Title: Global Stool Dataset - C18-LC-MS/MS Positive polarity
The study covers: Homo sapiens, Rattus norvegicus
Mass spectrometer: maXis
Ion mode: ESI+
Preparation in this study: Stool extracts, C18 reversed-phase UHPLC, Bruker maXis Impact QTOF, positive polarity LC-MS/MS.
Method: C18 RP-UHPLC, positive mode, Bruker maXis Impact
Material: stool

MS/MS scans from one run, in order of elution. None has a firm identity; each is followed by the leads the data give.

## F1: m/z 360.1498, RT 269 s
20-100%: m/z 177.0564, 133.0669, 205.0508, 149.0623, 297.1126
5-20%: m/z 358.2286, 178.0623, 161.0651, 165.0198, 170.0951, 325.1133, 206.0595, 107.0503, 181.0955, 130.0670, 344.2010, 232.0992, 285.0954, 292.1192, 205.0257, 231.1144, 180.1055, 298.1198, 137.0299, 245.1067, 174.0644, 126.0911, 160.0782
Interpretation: Precursor loses H2O + NH3 to 325.1133. Formula: undetermined. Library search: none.

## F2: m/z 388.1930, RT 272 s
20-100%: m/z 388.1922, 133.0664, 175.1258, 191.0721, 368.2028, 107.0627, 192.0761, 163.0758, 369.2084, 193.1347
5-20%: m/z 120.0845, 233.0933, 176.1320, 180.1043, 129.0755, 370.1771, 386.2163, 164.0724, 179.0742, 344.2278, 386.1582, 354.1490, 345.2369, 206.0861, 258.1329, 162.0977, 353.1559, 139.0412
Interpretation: Precursor loses H2O + NH3 to 353.1559. Formula: undetermined. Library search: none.

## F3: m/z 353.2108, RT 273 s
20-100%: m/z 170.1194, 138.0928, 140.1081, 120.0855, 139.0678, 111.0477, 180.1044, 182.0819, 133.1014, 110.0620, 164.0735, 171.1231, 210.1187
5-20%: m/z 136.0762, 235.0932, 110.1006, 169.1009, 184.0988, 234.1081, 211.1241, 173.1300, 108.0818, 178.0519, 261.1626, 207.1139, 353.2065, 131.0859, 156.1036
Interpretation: Low-mass fragments fit 169.1009 C13H13+, 136.0762 C8H10NO+, 133.1014 C10H13+, 131.0859 C10H11+, 108.0818 C7H10N+. Commonly read as 136.0762 (tyrosine immonium), though other structures fit. Formula: undetermined. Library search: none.

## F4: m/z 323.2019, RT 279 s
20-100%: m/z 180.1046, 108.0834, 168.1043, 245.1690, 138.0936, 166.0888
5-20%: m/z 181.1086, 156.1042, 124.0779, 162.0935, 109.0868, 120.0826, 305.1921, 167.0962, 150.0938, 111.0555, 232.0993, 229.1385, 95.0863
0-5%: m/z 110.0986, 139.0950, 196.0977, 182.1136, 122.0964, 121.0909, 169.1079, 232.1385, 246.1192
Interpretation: Low-mass fragments fit 111.0555 C5H7N2O+, 95.0863 C7H11+. Formula: undetermined. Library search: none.

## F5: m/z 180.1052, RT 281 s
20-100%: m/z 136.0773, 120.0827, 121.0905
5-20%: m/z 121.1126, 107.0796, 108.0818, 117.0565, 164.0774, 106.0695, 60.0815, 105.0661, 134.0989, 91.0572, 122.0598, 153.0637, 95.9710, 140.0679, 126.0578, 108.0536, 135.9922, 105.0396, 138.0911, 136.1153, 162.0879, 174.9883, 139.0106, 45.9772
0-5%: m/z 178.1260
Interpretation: Low-mass fragments fit 60.0815 C3H10N+. Formula: undetermined. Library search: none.

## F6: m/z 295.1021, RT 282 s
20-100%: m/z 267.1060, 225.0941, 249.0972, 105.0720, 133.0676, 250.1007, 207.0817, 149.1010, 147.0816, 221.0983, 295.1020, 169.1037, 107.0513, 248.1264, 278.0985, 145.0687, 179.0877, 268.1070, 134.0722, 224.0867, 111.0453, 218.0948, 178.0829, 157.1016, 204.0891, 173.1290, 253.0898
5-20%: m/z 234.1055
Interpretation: Precursor loses CO to 267.1060, C2H2O to 253.0898, CH2O2 to 249.0972. Low-mass fragments fit 157.1016 C12H13+. Formula: undetermined. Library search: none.

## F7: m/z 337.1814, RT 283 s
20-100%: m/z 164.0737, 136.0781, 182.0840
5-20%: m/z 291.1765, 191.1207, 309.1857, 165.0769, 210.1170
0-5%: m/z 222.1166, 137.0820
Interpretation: Precursor loses CO to 309.1857, CH2O2 to 291.1765. Formula: undetermined. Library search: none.

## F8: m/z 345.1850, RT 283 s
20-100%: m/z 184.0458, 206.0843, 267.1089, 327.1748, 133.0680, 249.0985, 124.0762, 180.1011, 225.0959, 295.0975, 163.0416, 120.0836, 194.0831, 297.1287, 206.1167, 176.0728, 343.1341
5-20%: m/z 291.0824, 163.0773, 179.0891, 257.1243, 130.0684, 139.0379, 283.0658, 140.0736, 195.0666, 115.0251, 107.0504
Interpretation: Precursor loses H2O to 327.1748. Low-mass fragments fit 124.0762 C7H10NO+. Formula: undetermined. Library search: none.

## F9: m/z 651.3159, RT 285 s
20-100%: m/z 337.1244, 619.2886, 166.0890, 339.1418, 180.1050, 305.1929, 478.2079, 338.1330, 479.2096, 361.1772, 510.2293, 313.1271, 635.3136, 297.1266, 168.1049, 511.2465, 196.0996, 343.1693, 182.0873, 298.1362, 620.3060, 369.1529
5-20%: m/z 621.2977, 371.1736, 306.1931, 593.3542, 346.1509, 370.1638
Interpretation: Precursor loses CH4O to 619.2886. Formula: undetermined. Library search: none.

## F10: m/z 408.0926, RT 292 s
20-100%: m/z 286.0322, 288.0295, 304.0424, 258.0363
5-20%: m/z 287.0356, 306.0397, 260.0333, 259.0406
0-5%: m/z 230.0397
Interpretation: Ranked ion formulas (unconfirmed): C19H22NO5S2+, score 0.32. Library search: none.

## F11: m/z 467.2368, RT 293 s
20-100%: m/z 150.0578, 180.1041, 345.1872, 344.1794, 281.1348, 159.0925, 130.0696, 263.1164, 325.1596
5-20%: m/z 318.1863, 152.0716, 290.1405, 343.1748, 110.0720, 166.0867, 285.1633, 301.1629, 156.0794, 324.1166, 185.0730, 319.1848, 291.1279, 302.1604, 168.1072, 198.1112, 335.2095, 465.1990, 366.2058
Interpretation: Ranked ion formulas (unconfirmed): C27H35N2O3S+, score 0.20. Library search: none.

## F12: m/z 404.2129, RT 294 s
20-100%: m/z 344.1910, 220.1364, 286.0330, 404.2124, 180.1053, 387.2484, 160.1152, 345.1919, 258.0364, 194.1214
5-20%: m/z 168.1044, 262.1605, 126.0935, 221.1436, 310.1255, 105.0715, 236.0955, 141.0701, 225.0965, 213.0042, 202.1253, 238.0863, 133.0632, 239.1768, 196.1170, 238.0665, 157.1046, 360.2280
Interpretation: Precursor loses C2H4O2 to 344.1910. Low-mass fragments fit 141.0701 C11H9+. Formula: undetermined. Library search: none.

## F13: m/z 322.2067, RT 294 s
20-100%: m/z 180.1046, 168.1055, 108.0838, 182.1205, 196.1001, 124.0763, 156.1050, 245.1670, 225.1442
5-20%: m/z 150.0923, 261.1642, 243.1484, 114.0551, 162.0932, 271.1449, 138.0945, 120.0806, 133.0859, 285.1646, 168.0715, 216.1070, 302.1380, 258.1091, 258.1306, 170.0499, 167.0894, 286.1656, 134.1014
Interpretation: Low-mass fragments fit 120.0806 C8H10N+, 114.0551 C5H8NO2+. Commonly read as 120.0806 (phenylalanine immonium), though other structures fit. Formula: undetermined. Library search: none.

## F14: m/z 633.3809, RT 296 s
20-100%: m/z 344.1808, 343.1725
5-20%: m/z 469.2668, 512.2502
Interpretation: Ranked ion formulas (unconfirmed): C32H57O12+, score 0.09. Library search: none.

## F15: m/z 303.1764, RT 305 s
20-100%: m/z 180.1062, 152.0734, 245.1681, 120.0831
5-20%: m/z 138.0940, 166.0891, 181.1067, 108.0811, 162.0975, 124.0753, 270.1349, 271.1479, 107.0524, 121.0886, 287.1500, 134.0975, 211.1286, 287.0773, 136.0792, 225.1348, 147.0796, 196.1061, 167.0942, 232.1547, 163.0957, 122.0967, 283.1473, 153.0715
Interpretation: Low-mass fragments fit 122.0967 C8H12N+, 108.0811 C7H10N+. Formula: undetermined. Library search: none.
